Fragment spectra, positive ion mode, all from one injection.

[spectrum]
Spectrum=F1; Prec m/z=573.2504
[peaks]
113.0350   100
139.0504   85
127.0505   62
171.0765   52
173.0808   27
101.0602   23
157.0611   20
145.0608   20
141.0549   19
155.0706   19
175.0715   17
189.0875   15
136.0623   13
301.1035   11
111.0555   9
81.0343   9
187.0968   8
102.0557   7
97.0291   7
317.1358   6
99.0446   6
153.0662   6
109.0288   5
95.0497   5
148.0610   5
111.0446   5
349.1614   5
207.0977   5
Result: By mass alone: 157.0611 C6H9N2O3+, 145.0608 C5H9N2O3+, 139.0504 C6H7N2O2+, 127.0505 C5H7N2O2+, 113.0350 C4H5N2O2+, 111.0555 C5H7N2O+, 102.0557 C4H8NO2+, 81.0343 C5H5O+. tR 179 s.

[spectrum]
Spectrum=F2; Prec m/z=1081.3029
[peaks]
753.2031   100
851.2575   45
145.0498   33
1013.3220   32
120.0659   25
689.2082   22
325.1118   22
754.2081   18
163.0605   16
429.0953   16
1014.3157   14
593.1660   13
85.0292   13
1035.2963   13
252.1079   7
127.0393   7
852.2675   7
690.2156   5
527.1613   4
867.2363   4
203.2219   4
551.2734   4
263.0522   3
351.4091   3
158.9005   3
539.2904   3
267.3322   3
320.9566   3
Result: Fragment formulas: 851.2575 C46H43O16+, 753.2031 C37H37O17+, 689.2082 C33H37O16+, 145.0498 C6H9O4+. Ion formula probably C48H57O28+. Class: Flavonoids. tR 163 s.

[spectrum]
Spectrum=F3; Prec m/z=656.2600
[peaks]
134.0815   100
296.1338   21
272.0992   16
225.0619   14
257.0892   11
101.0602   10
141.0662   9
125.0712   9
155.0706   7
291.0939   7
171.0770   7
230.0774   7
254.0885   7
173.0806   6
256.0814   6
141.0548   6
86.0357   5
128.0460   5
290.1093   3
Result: By mass alone: 171.0770 C7H11N2O3+, 141.0662 C6H9N2O2+, 134.0815 C5H12NO3+. tR 182 s.

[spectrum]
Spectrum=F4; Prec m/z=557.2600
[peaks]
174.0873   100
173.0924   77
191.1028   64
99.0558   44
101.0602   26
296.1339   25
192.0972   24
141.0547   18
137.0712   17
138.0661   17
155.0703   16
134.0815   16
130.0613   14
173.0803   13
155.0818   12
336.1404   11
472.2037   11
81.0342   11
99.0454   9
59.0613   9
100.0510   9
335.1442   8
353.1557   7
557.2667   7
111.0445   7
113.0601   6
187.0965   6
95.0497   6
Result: By mass alone: 174.0873 C6H12N3O3+, 134.0815 C5H12NO3+, 99.0558 C4H7N2O+, 99.0454 C5H7O2+, 59.0613 C2H7N2+. tR 178 s.

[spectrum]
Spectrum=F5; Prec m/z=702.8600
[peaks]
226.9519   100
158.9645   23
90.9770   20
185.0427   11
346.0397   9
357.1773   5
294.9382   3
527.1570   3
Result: Likely salt cluster ion: C7H14O21P2Na9+. A better scan would help confirm this. tR 161 s.

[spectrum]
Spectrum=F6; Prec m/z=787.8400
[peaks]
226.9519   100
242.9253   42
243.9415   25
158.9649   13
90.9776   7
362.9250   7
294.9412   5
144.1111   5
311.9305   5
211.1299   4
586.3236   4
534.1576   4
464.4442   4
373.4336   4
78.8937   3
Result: Likely salt cluster ion: C11H14NO20Na10K2+. tR 160 s.

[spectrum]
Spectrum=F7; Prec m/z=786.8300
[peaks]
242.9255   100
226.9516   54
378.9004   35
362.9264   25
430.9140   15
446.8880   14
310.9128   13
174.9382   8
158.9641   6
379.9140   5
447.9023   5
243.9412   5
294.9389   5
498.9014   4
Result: Likely salt cluster ion: C11H7O18F6Na9K+. tR 151 s.

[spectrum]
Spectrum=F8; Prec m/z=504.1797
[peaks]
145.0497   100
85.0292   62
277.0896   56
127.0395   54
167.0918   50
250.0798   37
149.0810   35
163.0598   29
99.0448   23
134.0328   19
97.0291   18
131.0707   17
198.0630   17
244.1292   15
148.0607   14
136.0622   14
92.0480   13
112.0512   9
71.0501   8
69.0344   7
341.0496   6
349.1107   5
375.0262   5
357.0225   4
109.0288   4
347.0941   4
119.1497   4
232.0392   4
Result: By mass alone: 85.0292 C4H5O2+, 71.0501 C4H7O+, 69.0344 C4H5O+. tR 175 s.

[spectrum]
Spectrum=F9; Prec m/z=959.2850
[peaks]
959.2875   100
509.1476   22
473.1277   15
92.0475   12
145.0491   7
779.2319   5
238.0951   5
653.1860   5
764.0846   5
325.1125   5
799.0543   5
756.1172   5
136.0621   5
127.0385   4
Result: Main product ions: 145.0491 C6H9O4+, 127.0385 C6H7O3+. [M+Na]+ of C36H56O28; a weak lead is Neoagarohexaose, OCC1OC(O)C(O)C(OC2OC3COC(C2O)C3OC2OC(CO)C(O)C(OC3OC4COC(C3O)C4OC3OC(CO)C(O)C(OC4OC5COC(C5O)C4O)C3O)C2O)C1O or something close to it. tR 178 s.
Ranked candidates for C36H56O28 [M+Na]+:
- Neoagarohexaose, OCC1OC(O)C(O)C(OC2OC3COC(C2O)C3OC2OC(CO)C(O)C(OC3OC4COC(C3O)C4OC3OC(CO)C(O)C(OC4OC5COC(C5O)C4O)C3O)C2O)C1O 60%
- not listed 40%

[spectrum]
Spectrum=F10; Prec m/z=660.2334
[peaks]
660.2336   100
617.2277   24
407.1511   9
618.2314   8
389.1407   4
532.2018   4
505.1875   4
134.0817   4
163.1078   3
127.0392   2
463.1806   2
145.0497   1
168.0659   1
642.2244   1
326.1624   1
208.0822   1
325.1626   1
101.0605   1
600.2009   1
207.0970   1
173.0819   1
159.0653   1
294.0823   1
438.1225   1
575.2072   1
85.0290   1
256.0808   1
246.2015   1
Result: Neutral losses: HNCO to 617.2277. By mass alone: 163.1078 C6H15N2O3+, 134.0817 C5H12NO3+. tR 180 s.

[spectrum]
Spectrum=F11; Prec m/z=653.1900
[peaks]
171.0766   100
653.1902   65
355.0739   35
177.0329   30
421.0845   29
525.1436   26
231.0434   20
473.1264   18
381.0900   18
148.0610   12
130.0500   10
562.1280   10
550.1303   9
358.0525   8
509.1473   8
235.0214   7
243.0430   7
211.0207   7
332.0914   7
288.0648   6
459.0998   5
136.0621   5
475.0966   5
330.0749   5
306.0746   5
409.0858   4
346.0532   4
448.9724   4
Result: Neutral losses: C6H12O6 to 473.1264. By mass alone: 130.0500 C5H8NO3+. tR 177 s.

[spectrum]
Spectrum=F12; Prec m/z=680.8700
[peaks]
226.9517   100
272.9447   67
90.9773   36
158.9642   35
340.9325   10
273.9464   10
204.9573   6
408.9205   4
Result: Reads as inorganic or metal-containing ion. tR 148 s.

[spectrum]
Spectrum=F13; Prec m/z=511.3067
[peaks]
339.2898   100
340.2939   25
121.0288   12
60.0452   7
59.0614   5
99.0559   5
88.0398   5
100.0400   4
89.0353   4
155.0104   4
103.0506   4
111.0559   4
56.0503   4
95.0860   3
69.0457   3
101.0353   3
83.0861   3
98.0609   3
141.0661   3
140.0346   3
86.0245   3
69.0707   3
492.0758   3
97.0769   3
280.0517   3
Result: By mass alone: 99.0559 C4H7N2O+, 88.0398 C3H6NO2+, 60.0452 C2H6NO+, 59.0614 C2H7N2+. tR 122 s.

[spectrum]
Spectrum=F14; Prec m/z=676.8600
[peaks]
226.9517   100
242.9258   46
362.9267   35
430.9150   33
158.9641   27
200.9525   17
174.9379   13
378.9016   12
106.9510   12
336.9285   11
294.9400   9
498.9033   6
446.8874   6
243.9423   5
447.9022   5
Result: Reads as inorganic or metal-containing ion. tR 157 s.

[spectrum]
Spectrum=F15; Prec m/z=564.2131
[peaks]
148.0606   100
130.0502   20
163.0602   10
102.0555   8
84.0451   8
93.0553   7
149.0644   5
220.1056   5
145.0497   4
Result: By mass alone: 130.0502 C5H8NO3+, 102.0555 C4H8NO2+, 93.0553 C3H9O3+, 84.0451 C4H6NO+. tR 165 s.

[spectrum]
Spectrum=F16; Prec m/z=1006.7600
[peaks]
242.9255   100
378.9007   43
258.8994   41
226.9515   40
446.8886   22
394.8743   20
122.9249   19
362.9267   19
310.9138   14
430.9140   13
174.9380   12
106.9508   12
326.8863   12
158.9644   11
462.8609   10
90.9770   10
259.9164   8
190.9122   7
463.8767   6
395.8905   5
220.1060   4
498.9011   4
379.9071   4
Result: Likely salt cluster ion: C11H18O29P2Na11K2+. tR 156 s.

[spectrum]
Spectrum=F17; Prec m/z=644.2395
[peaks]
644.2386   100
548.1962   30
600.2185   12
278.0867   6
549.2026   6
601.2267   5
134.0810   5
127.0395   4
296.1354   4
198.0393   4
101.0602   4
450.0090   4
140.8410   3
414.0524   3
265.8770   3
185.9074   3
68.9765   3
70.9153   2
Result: By mass alone: 134.0810 C5H12NO3+. Ranked ion formulas (unconfirmed): C25H42NO18+ (score 0.40, explains 73%). tR 182 s.

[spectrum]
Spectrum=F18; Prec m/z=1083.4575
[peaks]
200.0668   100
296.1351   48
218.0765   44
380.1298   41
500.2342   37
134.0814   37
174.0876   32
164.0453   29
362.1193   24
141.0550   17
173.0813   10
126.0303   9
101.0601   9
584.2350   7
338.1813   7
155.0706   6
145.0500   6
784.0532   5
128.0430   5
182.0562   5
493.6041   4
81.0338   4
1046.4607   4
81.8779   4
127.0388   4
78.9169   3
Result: By mass alone: 174.0876 C6H12N3O3+, 134.0814 C5H12NO3+. tR 181 s.

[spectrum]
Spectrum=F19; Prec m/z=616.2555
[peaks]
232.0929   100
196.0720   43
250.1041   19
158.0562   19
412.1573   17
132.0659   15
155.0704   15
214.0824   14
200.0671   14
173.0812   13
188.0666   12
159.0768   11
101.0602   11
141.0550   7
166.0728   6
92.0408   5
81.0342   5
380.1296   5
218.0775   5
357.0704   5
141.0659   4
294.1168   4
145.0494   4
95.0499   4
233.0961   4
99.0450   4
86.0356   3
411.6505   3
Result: By mass alone: 159.0768 C6H11N2O3+, 132.0659 C5H10NO3+. tR 181 s.

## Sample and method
Organism: Nostoc punctiforme
Mass spectrometer: Q Exactive
Preparation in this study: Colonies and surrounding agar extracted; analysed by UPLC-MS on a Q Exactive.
Sample: genotype: pks2 knockout; extract: colony and surrounding agar; strain: ATCC 29133 (PCC 73102)
Dataset: Nostoc punctiforme ATCC 29133
Accession: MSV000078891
